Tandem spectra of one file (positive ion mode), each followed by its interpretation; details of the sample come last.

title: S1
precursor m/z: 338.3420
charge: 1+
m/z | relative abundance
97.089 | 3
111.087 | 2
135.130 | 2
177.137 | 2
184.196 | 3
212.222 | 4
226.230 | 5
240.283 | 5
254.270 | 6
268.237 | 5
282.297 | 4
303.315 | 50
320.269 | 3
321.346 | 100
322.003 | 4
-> Composition C22H44NO+; not identified further. A better scan would help confirm this. Much of the strong signal is not assigned to this ion. Elutes at 14.1 min.

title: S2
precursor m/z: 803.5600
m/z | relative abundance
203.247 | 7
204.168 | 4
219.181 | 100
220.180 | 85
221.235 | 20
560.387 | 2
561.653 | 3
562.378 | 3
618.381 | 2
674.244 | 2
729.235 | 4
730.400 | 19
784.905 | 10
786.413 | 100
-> [M+NH4]+ of C48H69N3O6; best candidate, uncertain: Irganox 3114, CC(C)(C)c1cc(Cn2c(=O)n(Cc3cc(C(C)(C)C)c(O)c(C(C)(C)C)c3)c(=O)n(Cc3cc(C(C)(C)C)c(O)c(C(C)(C)C)c3)c2=O)cc(C(C)(C)C)c1O. The selected precursor is its M+2 isotope peak. Estimated probability 0.51. Elutes at 14.3 min.

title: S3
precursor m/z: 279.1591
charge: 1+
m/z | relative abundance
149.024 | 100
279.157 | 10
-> Likely formula C16H22O4 ([M+H]+, ion C16H23O4+). Likely class: Benzene and substituted derivatives. Estimated probability 0.80. Elutes at 14.4 min.
Peak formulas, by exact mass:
149.024 = C8H5O3+ loss of C8H18O
279.157 = C16H23O4+ (precursor)
Ranked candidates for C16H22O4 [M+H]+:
0.28 Octyl hydrogen phthalate, CCCCCCCCOC(=O)c1ccccc1C(=O)O
0.06 Dibutyl phthalate, CCCCOC(=O)c1ccccc1C(=O)OCCCC
0.06 Diisobutyl phthalate, CC(C)COC(=O)c1ccccc1C(=O)OCC(C)C
0.60 none of these

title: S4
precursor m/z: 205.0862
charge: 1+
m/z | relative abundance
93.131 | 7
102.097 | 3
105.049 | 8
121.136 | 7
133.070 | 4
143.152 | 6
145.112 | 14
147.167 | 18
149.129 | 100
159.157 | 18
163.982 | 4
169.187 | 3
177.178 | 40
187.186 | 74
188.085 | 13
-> Composition C12H13O3+; not identified further. A better scan would help confirm this. Much of the strong signal is not assigned to this ion. Elutes at 13.9 min.

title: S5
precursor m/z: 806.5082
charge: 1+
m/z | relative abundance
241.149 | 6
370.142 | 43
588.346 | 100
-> Likely formula C48H69N3O6 ([M+Na]+, ion C48H69N3NaO6+). Likely class: Benzene and substituted derivatives. A better scan would help confirm this. Estimated probability 0.75. Elutes at 14.3 min.
Peak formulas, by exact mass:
370.142 = C22H21NNaO3+
Ranked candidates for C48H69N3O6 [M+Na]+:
0.30 Irganox 3114, CC(C)(C)c1cc(Cn2c(=O)n(Cc3cc(C(C)(C)C)c(O)c(C(C)(C)C)c3)c(=O)n(Cc3cc(C(C)(C)C)c(O)c(C(C)(C)C)c3)c2=O)cc(C(C)(C)C)c1O
0.70 none of these

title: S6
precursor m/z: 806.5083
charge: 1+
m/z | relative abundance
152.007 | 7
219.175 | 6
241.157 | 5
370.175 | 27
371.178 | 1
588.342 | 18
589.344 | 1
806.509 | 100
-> [M+Na]+ of C48H69N3O6; a weak lead is CC(C)Cc1cc(Cn2c(=O)n(Cc3cc(CC(C)C)c(O)c(C(C)(C)C)c3)c(=O)n(Cc3cc(CC(C)C)c(O)c(C(C)(C)C)c3)c2=O)cc(C(C)(C)C)c1O or something close to it. Estimated probability 0.51. Elutes at 14.1 min.
Peak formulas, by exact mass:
152.007 = C3H3N3NaO3+
219.175 = C15H23O+
241.157 = C15H22NaO+
370.175 = C18H25N3NaO4+
806.509 = C48H69N3NaO6+ (precursor)
Ranked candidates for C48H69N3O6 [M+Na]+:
0.30 Irganox 3114, CC(C)(C)c1cc(Cn2c(=O)n(Cc3cc(C(C)(C)C)c(O)c(C(C)(C)C)c3)c(=O)n(Cc3cc(C(C)(C)C)c(O)c(C(C)(C)C)c3)c2=O)cc(C(C)(C)C)c1O
0.03 CC(C)Cc1cc(Cn2c(=O)n(Cc3cc(CC(C)C)c(O)c(C(C)(C)C)c3)c(=O)n(Cc3cc(CC(C)C)c(O)c(C(C)(C)C)c3)c2=O)cc(C(C)(C)C)c1O
0.67 none of these

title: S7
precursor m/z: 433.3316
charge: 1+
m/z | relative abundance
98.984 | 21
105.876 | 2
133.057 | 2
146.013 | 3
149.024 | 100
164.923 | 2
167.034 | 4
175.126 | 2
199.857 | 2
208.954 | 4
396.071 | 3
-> Tentative composition C27H45O4+. Estimated probability 0.58. Elutes at 13.9 min.
Peak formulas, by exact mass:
149.024 = C8H5O3+
Ranked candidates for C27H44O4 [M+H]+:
0.16 2-O-decyl 1-O-nonyl benzene-1,2-dicarboxylate, CCCCCCCCCCOC(=O)c1ccccc1C(=O)OCCCCCCCCC
0.84 none of these

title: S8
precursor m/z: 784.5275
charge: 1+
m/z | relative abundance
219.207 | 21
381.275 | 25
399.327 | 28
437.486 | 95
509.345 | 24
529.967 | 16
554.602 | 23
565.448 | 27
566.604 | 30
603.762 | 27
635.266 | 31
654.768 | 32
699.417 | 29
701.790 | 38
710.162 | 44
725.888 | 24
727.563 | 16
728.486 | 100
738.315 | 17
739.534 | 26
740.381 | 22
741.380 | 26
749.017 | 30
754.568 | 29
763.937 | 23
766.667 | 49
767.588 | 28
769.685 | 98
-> Tentative composition C48H70N3O6+. This ion alone may not settle the call. Much of the strong signal is not assigned to this ion. Elutes at 14.2 min.

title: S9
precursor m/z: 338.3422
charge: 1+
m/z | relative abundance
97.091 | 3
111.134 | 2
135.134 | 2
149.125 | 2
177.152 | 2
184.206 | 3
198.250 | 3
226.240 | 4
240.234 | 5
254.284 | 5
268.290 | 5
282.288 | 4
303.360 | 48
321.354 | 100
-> Tentative composition C22H44NO+. A better scan would help confirm this. Much of the strong signal is not assigned to this ion. Elutes at 13.8 min.

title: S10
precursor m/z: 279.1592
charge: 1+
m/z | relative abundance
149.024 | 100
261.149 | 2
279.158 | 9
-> [M+H]+ of C16H22O4; a weak lead is Dibutyl phthalate, CCCCOC(=O)c1ccccc1C(=O)OCCCC or something close to it. Likely class: Benzene and substituted derivatives. Estimated probability 0.51. Elutes at 14.1 min.
Peak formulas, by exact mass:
149.024 = C8H5O3+ loss of C8H18O
279.158 = C16H23O4+ (precursor)
Ranked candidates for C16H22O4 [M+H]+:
0.51 Dibutyl phthalate, CCCCOC(=O)c1ccccc1C(=O)OCCCC
0.07 Diisobutyl phthalate, CC(C)COC(=O)c1ccccc1C(=O)OCC(C)C
0.05 MEHP, CCCCC(CC)COC(=O)c1ccccc1C(=O)O
0.37 none of these

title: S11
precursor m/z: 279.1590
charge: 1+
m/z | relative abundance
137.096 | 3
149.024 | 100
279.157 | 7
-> [M+H]+ of C16H22O4; a weak lead is Dibutyl phthalate, CCCCOC(=O)c1ccccc1C(=O)OCCCC or something close to it. Likely class: Benzene and substituted derivatives. Estimated probability 0.52. Elutes at 14.2 min.
Peak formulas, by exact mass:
149.024 = C8H5O3+ loss of C8H18O
279.157 = C16H23O4+ (precursor)
Ranked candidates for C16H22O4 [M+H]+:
0.52 Dibutyl phthalate, CCCCOC(=O)c1ccccc1C(=O)OCCCC
0.06 Diisobutyl phthalate, CC(C)COC(=O)c1ccccc1C(=O)OCC(C)C
0.04 Octyl hydrogen phthalate, CCCCCCCCOC(=O)c1ccccc1C(=O)O
0.38 none of these

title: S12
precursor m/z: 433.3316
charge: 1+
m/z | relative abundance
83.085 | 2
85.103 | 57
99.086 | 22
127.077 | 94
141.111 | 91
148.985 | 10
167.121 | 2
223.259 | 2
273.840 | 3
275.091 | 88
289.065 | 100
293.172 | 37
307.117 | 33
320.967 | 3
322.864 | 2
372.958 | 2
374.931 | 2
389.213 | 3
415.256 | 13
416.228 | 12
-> Tentative composition C27H45O4+. A better scan would help confirm this. Much of the strong signal is not assigned to this ion. Elutes at 14.1 min.

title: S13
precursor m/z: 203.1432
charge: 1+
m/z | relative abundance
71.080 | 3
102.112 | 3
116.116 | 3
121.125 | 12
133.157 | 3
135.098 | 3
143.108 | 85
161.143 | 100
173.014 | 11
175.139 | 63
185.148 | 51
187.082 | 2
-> Tentative composition C14H19O+. A better scan would help confirm this. Much of the strong signal is not assigned to this ion. Elutes at 14.4 min.

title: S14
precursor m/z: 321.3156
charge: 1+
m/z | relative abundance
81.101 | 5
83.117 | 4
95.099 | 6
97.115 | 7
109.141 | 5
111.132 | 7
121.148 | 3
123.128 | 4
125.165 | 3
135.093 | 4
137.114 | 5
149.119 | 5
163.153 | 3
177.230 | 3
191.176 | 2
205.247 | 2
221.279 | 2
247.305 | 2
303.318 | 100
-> Tentative composition C22H41O+. This ion alone may not settle the call. Much of the strong signal is not assigned to this ion. Elutes at 13.9 min.

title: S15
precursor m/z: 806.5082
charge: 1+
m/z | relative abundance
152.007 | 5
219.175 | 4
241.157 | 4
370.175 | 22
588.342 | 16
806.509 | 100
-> [M+Na]+ of C48H69N3O6; a weak lead is CC(C)Cc1cc(Cn2c(=O)n(Cc3cc(CC(C)C)c(O)c(C(C)(C)C)c3)c(=O)n(Cc3cc(CC(C)C)c(O)c(C(C)(C)C)c3)c2=O)cc(C(C)(C)C)c1O or something close to it. Likely class: Benzene and substituted derivatives. Estimated probability 0.51. Elutes at 14.3 min.
Peak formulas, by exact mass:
152.007 = C3H3N3NaO3+
219.175 = C15H23O+
241.157 = C15H22NaO+
370.175 = C18H25N3NaO4+
806.509 = C48H69N3NaO6+ (precursor)
Ranked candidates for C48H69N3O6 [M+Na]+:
0.30 Irganox 3114, CC(C)(C)c1cc(Cn2c(=O)n(Cc3cc(C(C)(C)C)c(O)c(C(C)(C)C)c3)c(=O)n(Cc3cc(C(C)(C)C)c(O)c(C(C)(C)C)c3)c2=O)cc(C(C)(C)C)c1O
0.03 CC(C)Cc1cc(Cn2c(=O)n(Cc3cc(CC(C)C)c(O)c(C(C)(C)C)c3)c(=O)n(Cc3cc(CC(C)C)c(O)c(C(C)(C)C)c3)c2=O)cc(C(C)(C)C)c1O
0.67 none of these

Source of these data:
Acquired on: LTQ Velos ETD
Run type: pooled QC
Method: LC-MS/MS lipidomics, positive mode
Data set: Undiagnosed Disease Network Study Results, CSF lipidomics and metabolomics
